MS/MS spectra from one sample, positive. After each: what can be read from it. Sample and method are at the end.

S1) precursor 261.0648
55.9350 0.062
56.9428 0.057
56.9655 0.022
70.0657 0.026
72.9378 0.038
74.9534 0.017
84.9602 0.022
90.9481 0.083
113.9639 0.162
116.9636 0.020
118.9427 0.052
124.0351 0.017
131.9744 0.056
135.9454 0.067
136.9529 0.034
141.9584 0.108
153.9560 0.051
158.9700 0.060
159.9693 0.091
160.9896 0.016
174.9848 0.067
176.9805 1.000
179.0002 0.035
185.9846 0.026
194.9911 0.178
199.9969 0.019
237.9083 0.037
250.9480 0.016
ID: Reads as iron adduct ion (FeC10H18N2ONa+). RT = 341 s

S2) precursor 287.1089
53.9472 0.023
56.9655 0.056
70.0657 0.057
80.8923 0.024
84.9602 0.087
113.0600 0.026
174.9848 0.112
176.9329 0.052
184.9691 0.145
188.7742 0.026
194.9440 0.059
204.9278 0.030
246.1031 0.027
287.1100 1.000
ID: Low-mass fragments fit 113.0600 C6H9O2+, 70.0657 C4H8N+. Commonly read as 70.0657 (proline immonium), though other structures fit. RT = 343 s

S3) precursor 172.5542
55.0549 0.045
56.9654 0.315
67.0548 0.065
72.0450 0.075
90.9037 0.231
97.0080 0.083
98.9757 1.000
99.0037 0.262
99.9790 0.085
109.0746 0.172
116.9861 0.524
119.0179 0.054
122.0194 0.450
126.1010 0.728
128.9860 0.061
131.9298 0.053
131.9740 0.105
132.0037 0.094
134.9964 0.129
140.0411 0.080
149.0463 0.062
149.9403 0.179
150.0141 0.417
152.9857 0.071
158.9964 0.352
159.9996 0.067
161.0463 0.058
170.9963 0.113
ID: Not annotated. RT = 344 s

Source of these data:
Species: Arabidopsis thaliana
Instrument: Q Exactive
Material: leaves
Time: 1 h after wounding
Setting: ambient light
Method: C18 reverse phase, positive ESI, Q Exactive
Genotype: sulfotransferase 2a mutant
Extract: methanol-water (1:1)
Treatment: wounding
Study: Athaliana WT mutant 0-6h positive mode
